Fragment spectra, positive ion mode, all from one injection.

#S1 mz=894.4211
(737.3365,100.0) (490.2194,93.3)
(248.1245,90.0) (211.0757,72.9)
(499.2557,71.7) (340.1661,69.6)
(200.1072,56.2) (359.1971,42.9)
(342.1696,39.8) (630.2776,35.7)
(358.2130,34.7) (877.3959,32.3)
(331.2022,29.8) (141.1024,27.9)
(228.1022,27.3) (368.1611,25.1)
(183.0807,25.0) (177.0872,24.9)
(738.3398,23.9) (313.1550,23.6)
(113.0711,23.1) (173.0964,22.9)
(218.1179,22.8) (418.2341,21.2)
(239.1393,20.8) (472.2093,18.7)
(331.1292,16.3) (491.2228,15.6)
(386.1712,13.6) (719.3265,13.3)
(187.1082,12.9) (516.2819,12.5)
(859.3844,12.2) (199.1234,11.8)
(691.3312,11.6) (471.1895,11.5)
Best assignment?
Neutral losses: NH3 to 877.3959, H2O + NH3 to 859.3844. Low-mass fragments fit 141.1024 C7H13N2O+, 113.0711 C5H9N2O+. No formula scored well. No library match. Retention time: 2.7 min.

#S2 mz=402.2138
(402.2142,100.0)(precursor) (343.1657,65.6)(C19H23N2O4+ loss of CH5N3)
(342.1818,16.5)(C19H24N3O3+ loss of CH4N2O) (301.1196,14.2)(C16H17N2O4+)
(299.1758,11.6)(C18H23N2O2+) (385.1875,10.7)(C20H25N4O4+ loss of NH3)
(325.1551,9.1)(C19H21N2O3+ loss of CH7N3O) (157.1087,8.8)(C6H13N4O+)
(367.1768,8.4)(C20H23N4O3+ loss of H2O + NH3) (124.0871,7.9)(C6H10N3+)
(344.1692,7.3) (112.0759,7.3)(C6H10NO+)
(141.1136,6.6)(C6H13N4+) (341.1977,5.8)(C19H25N4O2+ loss of CH3NO2)
(112.0871,5.2)(C5H10N3+) (288.1342,4.9)(C15H18N3O3+)
(128.1071,4.5)(C7H14NO+) (297.1601,4.3)(C18H21N2O2+)
(259.1444,4.0)(C15H19N2O2+) (324.1711,3.9)(C19H22N3O2+ loss of CH6N2O2)
(152.0821,3.9)(C7H10N3O+) (273.0343,3.4)
(218.1181,3.3)(C13H16NO2+) (358.2251,3.1)(C19H28N5O2+ loss of CO2)
(116.0707,2.6)(C5H10NO2+) (360.1921,2.3)
(296.1758,2.2) (315.1707,2.1)
(140.0821,2.0) (385.0882,2.0)
What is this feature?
Ion C20H28N5O4+, likely [M+H]+ of C20H27N5O4; structure open. Retention time: 2.7 min.

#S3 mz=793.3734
(636.2882,100.0) (490.2191,60.6)(C24H32N3O8+)
(211.0757,58.1)(C14H11O2+) (340.1661,54.4)(C19H22N3O3+)
(499.2555,47.4) (200.1072,40.9)(C13H14NO+)
(359.1970,32.5) (776.3468,30.2)(C35H50N7O13+ loss of NH3)
(358.2130,26.7)(C20H28N3O3+) (331.2020,26.7)(C19H27N2O3+)
(342.1694,26.2) (141.1023,23.3)(C7H13N2O+)
(368.1611,20.3) (472.2101,20.2)
(228.1024,19.9)(C14H14NO2+) (630.2778,19.6)(C30H40N5O10+)
(183.0808,18.9)(C13H11O+) (758.3364,17.8)(C35H48N7O12+ loss of H2O + NH3)
(239.1393,17.0)(C12H19N2O3+) (173.0963,16.7)(C12H13O+)
(637.2911,16.6) (218.1180,16.5)(C13H16NO2+)
(113.0711,16.4)(C5H9N2O+) (331.1297,15.4)
(313.1552,15.1)(C18H21N2O3+) (471.1879,12.6)
(618.2775,12.2)(C29H40N5O10+) (418.2340,11.4)
(491.2226,10.8) (187.1077,10.3)(C8H15N2O3+)
(477.1982,9.4) (499.1826,9.4)
(386.1715,9.3) (313.1914,8.8)(C19H25N2O2+)
(265.1549,8.8)(C14H21N2O3+) (612.2674,8.2)
What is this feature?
Tentative composition C35H53N8O13+. This scan alone may not settle the call. Retention time: 2.8 min.

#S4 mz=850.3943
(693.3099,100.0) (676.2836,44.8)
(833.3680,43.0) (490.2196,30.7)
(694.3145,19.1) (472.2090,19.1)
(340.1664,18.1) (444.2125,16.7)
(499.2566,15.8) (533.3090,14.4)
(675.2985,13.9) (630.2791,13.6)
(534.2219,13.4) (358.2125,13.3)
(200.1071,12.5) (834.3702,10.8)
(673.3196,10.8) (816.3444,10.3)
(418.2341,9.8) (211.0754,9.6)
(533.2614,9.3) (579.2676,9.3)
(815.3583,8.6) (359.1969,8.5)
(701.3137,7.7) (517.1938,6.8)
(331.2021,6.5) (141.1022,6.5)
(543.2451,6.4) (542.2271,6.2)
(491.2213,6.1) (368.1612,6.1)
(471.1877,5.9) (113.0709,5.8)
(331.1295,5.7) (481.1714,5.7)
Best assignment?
Neutral losses: NH3 to 833.3680. Low-mass fragments fit 113.0709 C5H9N2O+. No formula scored well. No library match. Retention time: 2.8 min.

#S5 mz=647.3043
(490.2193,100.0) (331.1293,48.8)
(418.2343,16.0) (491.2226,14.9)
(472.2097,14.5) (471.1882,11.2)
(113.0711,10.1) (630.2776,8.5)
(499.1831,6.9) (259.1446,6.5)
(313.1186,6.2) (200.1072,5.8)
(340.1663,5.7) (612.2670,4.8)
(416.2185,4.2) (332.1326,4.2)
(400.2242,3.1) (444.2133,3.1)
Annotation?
Low-mass fragments fit 113.0711 C5H9N2O+. Tentative formulas, best first: C30H43N6O10+, score 0.19. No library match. Retention time: 2.8 min.

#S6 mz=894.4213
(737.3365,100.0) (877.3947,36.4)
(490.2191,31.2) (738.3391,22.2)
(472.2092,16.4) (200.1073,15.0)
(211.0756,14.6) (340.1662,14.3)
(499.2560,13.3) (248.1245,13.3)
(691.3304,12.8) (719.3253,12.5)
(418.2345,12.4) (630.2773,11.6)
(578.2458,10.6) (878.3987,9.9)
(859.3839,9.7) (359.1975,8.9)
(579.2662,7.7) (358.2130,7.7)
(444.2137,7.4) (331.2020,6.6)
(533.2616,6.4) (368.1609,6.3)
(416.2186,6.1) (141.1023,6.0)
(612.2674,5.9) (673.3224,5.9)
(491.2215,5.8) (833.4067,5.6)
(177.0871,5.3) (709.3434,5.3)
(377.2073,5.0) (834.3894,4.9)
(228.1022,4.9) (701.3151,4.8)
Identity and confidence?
Neutral losses: NH3 to 877.3947. Low-mass fragments fit 141.1023 C7H13N2O+. No formula scored well. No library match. Retention time: 2.8 min.

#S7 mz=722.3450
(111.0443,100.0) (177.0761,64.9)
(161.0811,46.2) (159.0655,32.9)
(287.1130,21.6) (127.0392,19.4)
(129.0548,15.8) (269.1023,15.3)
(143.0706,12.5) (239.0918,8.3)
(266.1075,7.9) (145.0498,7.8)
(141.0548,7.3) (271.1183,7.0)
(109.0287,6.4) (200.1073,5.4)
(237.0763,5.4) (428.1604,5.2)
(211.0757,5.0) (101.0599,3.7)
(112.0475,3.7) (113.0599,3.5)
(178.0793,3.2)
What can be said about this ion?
Tentative formulas, best first: C33H58NO12P2+, score 0.64. Top candidate: [M+H]+ of C33H57NO12P2. Under C33H58NO12P2+: fragments: 428.1604 C16H32NO8P2+, 287.1130 C13H19O7+, 271.1183 C13H19O6+, 269.1023 C13H17O6+, 266.1075 C10H22NO3P2+, 239.0918 C12H15O5+, 237.0763 C12H13O5+, 211.0757 C14H11O2+, 200.1073 C13H14NO+, 177.0761 C7H13O5+, 161.0811 C7H13O4+, 159.0655 C7H11O4+, 145.0498 C6H9O4+, 143.0706 C7H11O3+, 141.0548 C7H9O3+, 129.0548 C6H9O3+, 127.0392 C6H7O3+, 111.0443 C6H7O2+, 109.0287 C6H5O2+. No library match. Retention time: 2.8 min.

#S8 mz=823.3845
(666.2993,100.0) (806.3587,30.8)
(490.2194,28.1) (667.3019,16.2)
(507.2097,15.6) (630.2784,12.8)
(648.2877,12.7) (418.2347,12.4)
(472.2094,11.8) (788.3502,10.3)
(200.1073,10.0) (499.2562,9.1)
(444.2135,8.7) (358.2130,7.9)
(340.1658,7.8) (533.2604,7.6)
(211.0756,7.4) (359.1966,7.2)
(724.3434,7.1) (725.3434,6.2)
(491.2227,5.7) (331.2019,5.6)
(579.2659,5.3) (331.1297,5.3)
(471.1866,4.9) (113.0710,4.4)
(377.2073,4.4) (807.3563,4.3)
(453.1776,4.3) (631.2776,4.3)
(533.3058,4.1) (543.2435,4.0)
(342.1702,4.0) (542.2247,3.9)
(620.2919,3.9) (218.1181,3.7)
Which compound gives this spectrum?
Neutral losses: NH3 to 806.3587, H2O + NH3 to 788.3502. No formula scored well. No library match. Retention time: 2.9 min.

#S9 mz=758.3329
(715.3286,100.0)(C33H44N10NaO7+ loss of HNCO) (758.3346,72.9)(precursor)
(741.3074,68.5)(C34H42N10NaO8+ loss of NH3) (584.2340,53.2)
(610.2137,42.0) (627.2392,41.7)
(626.2827,23.5) (569.2033,22.1)
(520.1810,20.0) (716.3306,18.9)
(669.2867,18.6) (129.1025,17.5)(C6H13N2O+)
(742.3138,15.5) (628.2221,15.4)(C28H31N9NaO7+)
(601.2505,15.3) (570.2062,14.8)
(466.2070,14.4) (651.2758,14.2)
(538.1930,12.8) (652.2611,12.8)
(556.2015,12.4) (566.2220,11.9)
(585.2363,11.7) (645.2498,11.5)
(513.1954,11.5) (597.3002,10.9)
(495.1855,10.7) (602.2441,10.2)
(581.2023,10.2) (670.2708,10.0)
(697.3160,9.8)(C33H42N10NaO6+ loss of CH3NO2) (667.3069,9.8)
(611.2155,9.4) (634.2487,9.2)
(488.1638,9.2) (608.2693,9.1)
Which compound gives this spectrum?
Tentative composition C34H45N11NaO8+. Retention time: 2.9 min.

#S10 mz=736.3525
(579.2673,100.0) (340.1662,40.4)(C19H22N3O3+)
(211.0757,36.1)(C14H11O2+) (200.1073,35.7)(C13H14NO+)
(499.2560,32.2) (490.2194,27.0)(C24H32N3O8+)
(359.1972,25.9) (331.2022,20.1)(C19H27N2O3+)
(719.3257,19.5)(C33H47N6O12+ loss of NH3) (580.2703,16.9)
(358.2130,16.7)(C20H28N3O3+) (228.1022,16.4)(C14H14NO2+)
(141.1024,16.3)(C7H13N2O+) (472.2091,15.9)(C24H30N3O7+)
(342.1694,15.6) (368.1611,14.5)
(218.1180,14.2)(C13H16NO2+) (173.0964,11.9)(C12H13O+)
(183.0808,11.2)(C13H11O+) (239.1394,11.0)(C12H19N2O3+)
(113.0711,10.1)(C5H9N2O+) (420.1772,10.0)(C20H26N3O7+)
(418.2344,9.9) (313.1553,8.8)(C18H21N2O3+)
(630.2778,8.7)(C30H40N5O10+) (265.1551,8.0)(C14H21N2O3+)
(187.1080,8.0)(C8H15N2O3+) (331.1291,7.0)
(133.0650,6.9)(C9H9O+) (313.1915,6.5)(C19H25N2O2+)
(471.1884,6.5) (199.1232,6.5)(C13H15N2+)
(386.1717,6.3) (561.2571,5.9)
(701.3152,5.8)(C33H45N6O11+ loss of H2O + NH3) (471.2610,5.3)
What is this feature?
Tentative composition C33H50N7O12+. This ion alone may not settle the call. Retention time: 2.9 min.

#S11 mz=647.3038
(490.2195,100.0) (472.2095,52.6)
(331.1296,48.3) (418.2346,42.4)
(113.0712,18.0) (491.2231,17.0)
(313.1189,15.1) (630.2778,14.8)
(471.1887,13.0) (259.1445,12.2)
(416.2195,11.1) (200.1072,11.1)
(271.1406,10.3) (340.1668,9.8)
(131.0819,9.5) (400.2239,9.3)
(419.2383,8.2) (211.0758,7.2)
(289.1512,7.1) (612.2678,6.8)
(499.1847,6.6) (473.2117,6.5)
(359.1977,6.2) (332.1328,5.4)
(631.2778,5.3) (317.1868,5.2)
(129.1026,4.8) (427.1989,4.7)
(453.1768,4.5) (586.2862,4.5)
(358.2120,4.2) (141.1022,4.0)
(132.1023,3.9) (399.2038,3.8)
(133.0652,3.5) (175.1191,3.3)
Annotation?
Neutral losses: NH3 to 630.2778. Low-mass fragments fit 113.0712 C5H9N2O+. Tentative formulas, best first: C30H43N6O10+, score 0.23. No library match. Retention time: 2.9 min.

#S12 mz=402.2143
(402.2144,100.0)(precursor) (343.1659,64.1)(C19H23N2O4+ loss of CH5N3)
(342.1819,10.9)(C19H24N3O3+ loss of CH4N2O) (344.1692,6.7)
(325.1553,6.1)(C19H21N2O3+ loss of CH7N3O) (367.1770,5.9)(C20H23N4O3+ loss of H2O + NH3)
(385.1878,5.2)(C20H25N4O4+ loss of NH3) (299.1761,4.0)(C18H23N2O2+)
(297.1603,3.5)(C18H21N2O2+) (324.1709,3.2)(C19H22N3O2+ loss of CH6N2O2)
(152.0820,2.6)(C7H10N3O+) (175.1193,2.5)
(358.2246,2.4) (157.1087,2.2)
What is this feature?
Ion C20H28N5O4+, likely [M+H]+ of C20H27N5O4; structure open. Retention time: 2.9 min.

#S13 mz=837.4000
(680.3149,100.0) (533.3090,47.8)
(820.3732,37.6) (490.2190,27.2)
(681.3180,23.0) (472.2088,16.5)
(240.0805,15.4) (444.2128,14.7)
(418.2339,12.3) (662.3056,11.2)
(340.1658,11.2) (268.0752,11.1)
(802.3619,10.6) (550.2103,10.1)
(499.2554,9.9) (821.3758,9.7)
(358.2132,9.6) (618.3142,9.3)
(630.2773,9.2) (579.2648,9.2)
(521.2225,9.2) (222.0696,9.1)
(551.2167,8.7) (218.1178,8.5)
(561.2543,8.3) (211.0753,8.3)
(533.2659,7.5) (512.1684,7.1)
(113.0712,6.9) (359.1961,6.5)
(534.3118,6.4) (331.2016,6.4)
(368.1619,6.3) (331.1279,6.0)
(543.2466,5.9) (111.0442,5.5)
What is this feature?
Neutral losses: NH3 to 820.3732, H2O + NH3 to 802.3619. Low-mass fragments fit 113.0712 C5H9N2O+, 111.0442 C6H7O2+. No formula scored well. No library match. Retention time: 2.9 min.

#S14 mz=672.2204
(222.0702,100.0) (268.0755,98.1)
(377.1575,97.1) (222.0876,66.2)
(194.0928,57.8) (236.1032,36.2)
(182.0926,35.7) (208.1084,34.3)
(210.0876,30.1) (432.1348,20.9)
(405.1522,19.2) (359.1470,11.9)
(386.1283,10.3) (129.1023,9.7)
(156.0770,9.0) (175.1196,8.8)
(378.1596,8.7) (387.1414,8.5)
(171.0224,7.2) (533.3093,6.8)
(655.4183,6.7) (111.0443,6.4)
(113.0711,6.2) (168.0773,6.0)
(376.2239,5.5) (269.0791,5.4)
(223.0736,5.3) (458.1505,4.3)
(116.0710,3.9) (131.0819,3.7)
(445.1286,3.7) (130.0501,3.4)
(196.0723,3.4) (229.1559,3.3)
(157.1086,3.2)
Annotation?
Low-mass fragments fit 129.1023 C6H13N2O+, 113.0711 C5H9N2O+, 111.0443 C6H7O2+. Tentative formulas, best first: C24H34N9O14+, score 0.09. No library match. Retention time: 3.0 min.

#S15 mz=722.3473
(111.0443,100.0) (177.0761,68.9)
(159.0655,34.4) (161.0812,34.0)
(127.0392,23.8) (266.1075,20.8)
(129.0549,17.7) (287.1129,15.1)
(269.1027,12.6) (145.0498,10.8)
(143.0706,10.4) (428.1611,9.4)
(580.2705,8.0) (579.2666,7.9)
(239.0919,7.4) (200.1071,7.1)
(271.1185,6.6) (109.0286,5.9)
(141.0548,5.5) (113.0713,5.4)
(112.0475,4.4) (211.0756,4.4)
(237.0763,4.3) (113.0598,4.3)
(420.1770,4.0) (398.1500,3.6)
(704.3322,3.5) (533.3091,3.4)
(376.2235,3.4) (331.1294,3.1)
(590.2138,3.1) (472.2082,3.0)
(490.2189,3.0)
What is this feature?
Low-mass fragments fit 143.0706 C7H11O3+, 141.0548 C7H9O3+, 129.0549 C6H9O3+, 127.0392 C6H7O3+, 113.0713 C5H9N2O+, 111.0443 C6H7O2+, 109.0286 C6H5O2+. No formula scored well. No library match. Retention time: 3.0 min.

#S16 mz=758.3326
(715.3290,100.0)(C33H44N10NaO7+ loss of HNCO) (741.3079,65.8)(C34H42N10NaO8+ loss of NH3)
(584.2339,46.4) (758.3358,38.1)(precursor)
(129.1025,37.3)(C6H13N2O+) (610.2149,33.1)
(627.2401,22.6) (566.2234,16.9)
(716.3310,16.3) (742.3098,16.2)
(626.2803,15.9) (466.2063,14.5)
(628.2270,14.1) (601.2477,13.8)
(520.1815,13.8) (670.2697,13.6)
(538.1927,12.1) (608.2703,10.3)
(477.1764,10.1) (651.2774,10.0)
(556.2035,9.4) (669.2864,9.3)
(697.3174,9.1)(C33H42N10NaO6+ loss of CH3NO2) (580.2765,9.1)
(495.1867,9.1) (644.2906,8.9)
(513.1959,8.7) (652.2598,8.6)
(423.2007,8.5) (687.2941,7.2)(C31H40N10NaO7+ loss of C3H5NO)
(645.2499,7.2) (679.3060,7.1)(C33H40N10NaO5+ loss of CH5NO3)
(539.1762,7.0) (533.3079,6.6)
(585.2351,6.5) (667.3034,6.3)
Annotation?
Tentative composition C34H45N11NaO8+. Retention time: 3.0 min.

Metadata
Species: Streptomyces sp.
Mass spectrometer: Q Exactive
Method: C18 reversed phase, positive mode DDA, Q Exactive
Material: culture extract
Medium: ISP-2 agar
Time: 14 days
Extract: methanol
Data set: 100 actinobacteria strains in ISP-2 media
